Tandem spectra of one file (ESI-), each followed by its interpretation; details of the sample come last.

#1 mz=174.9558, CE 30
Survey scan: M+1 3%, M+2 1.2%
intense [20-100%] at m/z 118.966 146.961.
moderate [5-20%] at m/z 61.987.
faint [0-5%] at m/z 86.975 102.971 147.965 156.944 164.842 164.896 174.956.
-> Reads as inorganic or metal-containing ion. Estimated probability 0.80. It comes off at 9.0 min.

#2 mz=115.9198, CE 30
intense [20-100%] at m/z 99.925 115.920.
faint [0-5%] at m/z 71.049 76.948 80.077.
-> Reads as inorganic or metal-containing ion. Estimated probability 0.65. It comes off at 9.0 min.

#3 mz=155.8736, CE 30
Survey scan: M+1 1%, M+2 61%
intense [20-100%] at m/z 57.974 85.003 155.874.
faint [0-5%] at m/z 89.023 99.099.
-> Reads as inorganic or metal-containing ion. Estimated probability 0.80. It comes off at 9.0 min.

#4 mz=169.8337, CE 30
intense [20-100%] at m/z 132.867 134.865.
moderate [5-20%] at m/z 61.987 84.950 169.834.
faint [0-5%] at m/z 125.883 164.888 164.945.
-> Reads as inorganic or metal-containing ion. Estimated probability 0.80. It comes off at 9.0 min.

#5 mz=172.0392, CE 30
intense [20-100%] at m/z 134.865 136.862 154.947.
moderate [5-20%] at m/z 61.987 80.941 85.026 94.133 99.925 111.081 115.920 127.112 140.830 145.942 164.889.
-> Reads as inorganic or metal-containing ion. Estimated probability 0.80. The spectrum may be mixed. It comes off at 9.1 min.

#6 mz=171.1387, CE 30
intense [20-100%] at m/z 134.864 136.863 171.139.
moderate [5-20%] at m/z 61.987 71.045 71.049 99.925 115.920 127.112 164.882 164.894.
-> Reads as inorganic or metal-containing ion. Estimated probability 0.80. The spectrum may be mixed. It comes off at 9.1 min.

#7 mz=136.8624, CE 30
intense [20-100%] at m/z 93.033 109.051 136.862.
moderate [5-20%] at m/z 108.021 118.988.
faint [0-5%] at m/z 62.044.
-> Formula: undetermined. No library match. The spectrum may be mixed. It comes off at 9.1 min.

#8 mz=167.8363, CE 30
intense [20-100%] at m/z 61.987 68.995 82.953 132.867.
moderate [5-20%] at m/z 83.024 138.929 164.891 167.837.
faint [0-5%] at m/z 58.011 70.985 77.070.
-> Reads as inorganic or metal-containing ion. Estimated probability 0.80. It comes off at 9.1 min.

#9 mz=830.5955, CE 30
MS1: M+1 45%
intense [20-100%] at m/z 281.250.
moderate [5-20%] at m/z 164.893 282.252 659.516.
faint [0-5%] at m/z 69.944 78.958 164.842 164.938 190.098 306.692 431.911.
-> Likely the lipid PC 36:2 (C44H84NO8P, [M+HCOO]-). A better scan would help confirm this. Estimated probability 0.74. It comes off at 9.1 min.
Annotated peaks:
- 281.250 = C18H33O2-

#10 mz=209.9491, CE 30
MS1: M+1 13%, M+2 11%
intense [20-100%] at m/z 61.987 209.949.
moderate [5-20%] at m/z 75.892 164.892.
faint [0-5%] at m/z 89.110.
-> Reads as inorganic or metal-containing ion. Estimated probability 0.65. It comes off at 9.1 min.

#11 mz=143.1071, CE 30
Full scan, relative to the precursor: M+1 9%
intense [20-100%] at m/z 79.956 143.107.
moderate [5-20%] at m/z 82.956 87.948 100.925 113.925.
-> Best ion formula, uncertain: C8H15O2-. It comes off at 9.1 min.

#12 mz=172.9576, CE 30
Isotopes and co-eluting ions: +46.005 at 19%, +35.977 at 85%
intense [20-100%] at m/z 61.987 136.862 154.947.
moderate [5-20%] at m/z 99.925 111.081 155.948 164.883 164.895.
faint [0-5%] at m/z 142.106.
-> Reads as inorganic or metal-containing ion. Estimated probability 0.80. It comes off at 9.1 min.

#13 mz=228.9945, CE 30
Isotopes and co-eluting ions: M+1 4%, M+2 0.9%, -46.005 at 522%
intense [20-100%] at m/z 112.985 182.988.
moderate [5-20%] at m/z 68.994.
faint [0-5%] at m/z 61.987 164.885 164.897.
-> Ion formula C4H3F6O4-; adduct and structure open. A better scan would help confirm this. It comes off at 9.1 min.

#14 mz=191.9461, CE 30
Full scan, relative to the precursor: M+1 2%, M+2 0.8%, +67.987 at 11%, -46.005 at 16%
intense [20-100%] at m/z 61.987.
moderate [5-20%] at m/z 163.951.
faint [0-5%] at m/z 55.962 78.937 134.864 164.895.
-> Reads as inorganic or metal-containing ion. A better scan would help confirm this. Estimated probability 0.78. It comes off at 9.1 min.

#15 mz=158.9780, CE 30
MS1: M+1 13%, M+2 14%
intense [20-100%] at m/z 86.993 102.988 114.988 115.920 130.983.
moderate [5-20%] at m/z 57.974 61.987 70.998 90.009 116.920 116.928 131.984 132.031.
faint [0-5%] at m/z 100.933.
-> Reads as inorganic or metal-containing ion. Estimated probability 0.80. It comes off at 9.1 min.

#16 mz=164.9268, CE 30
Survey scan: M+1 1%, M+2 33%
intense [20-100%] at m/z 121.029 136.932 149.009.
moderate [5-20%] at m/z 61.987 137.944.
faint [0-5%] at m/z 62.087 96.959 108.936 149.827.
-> Reads as inorganic or metal-containing ion. Estimated probability 0.80. It comes off at 9.1 min.

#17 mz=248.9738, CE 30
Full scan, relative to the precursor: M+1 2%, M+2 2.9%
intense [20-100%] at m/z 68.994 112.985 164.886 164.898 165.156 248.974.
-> Reads as inorganic or metal-containing ion. Estimated probability 0.65. It comes off at 9.1 min.

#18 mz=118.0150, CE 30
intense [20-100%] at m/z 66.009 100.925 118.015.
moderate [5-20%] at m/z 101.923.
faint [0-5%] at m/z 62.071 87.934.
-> Ion formula C3H4NO4-; adduct and structure open. A better scan would help confirm this. The spectrum may be mixed. It comes off at 9.1 min.

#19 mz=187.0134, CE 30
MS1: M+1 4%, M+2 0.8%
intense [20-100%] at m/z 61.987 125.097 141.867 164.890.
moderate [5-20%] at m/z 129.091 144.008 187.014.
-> Reads as inorganic or metal-containing ion. Estimated probability 0.80. It comes off at 9.1 min.

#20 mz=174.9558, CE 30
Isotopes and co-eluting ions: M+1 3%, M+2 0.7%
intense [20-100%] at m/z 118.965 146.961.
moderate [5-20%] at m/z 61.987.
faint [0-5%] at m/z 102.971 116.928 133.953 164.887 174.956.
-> Reads as inorganic or metal-containing ion. Estimated probability 0.80. It comes off at 9.2 min.

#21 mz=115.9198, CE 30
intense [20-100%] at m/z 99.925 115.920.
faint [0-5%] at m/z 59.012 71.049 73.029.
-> Reads as inorganic or metal-containing ion. A better scan would help confirm this. Estimated probability 0.78. It comes off at 9.2 min.

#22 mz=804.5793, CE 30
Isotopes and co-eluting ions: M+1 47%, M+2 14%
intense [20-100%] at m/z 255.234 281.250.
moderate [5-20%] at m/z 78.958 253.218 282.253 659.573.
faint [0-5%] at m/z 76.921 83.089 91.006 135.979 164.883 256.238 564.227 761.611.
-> Likely the lipid PC 34:1 (C42H82NO8P, [M+HCOO]-). Estimated probability 0.88. It comes off at 9.2 min.
Annotated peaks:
- 253.218 = C16H29O2-
- 255.234 = C16H31O2-
- 281.250 = C18H33O2-

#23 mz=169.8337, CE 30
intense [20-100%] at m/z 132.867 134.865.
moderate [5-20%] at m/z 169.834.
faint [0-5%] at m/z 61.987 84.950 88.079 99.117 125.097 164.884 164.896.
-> Reads as inorganic or metal-containing ion. Estimated probability 0.80. It comes off at 9.2 min.

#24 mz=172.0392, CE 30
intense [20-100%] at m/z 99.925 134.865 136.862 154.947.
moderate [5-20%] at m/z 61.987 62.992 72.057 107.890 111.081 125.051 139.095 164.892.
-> Reads as inorganic or metal-containing ion. Estimated probability 0.80. The spectrum may be mixed. It comes off at 9.2 min.

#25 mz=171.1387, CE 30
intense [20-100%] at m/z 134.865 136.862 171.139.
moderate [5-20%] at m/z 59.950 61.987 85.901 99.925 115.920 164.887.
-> Reads as inorganic or metal-containing ion. Estimated probability 0.80. The spectrum may be mixed. It comes off at 9.2 min.

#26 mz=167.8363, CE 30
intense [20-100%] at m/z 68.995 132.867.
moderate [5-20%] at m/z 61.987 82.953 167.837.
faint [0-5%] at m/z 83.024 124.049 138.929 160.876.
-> Reads as inorganic or metal-containing ion. Estimated probability 0.80. It comes off at 9.2 min.

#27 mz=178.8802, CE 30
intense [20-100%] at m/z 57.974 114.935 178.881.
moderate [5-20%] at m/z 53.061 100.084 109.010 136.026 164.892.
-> Reads as inorganic or metal-containing ion. Estimated probability 0.80. The spectrum may be mixed. It comes off at 9.2 min.

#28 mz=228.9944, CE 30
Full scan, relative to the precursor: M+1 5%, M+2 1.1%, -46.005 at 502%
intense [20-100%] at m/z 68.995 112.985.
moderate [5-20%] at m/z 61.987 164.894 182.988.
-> Ion formula C4H3F6O4-; adduct and structure open. A better scan would help confirm this. It comes off at 9.2 min.

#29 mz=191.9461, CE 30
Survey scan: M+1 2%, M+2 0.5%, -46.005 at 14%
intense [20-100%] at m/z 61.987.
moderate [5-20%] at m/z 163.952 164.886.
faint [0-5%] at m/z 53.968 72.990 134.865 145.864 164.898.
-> Reads as inorganic or metal-containing ion. Estimated probability 0.80. It comes off at 9.2 min.

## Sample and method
Acquired on: Thermo Q Exactive Orbitrap
Preparation in this study: Cells detached with trypsin, extracted in 80% methanol, sonicated 30 min at 4 C, kept at -20 C for 1 h; supernatant analysed by reversed-phase UHPLC (HSS T3) ESI-MS/MS on Q Exactive, positive and negative mode.
Method: negative mode, reversed phase
Run type: pooled QC
This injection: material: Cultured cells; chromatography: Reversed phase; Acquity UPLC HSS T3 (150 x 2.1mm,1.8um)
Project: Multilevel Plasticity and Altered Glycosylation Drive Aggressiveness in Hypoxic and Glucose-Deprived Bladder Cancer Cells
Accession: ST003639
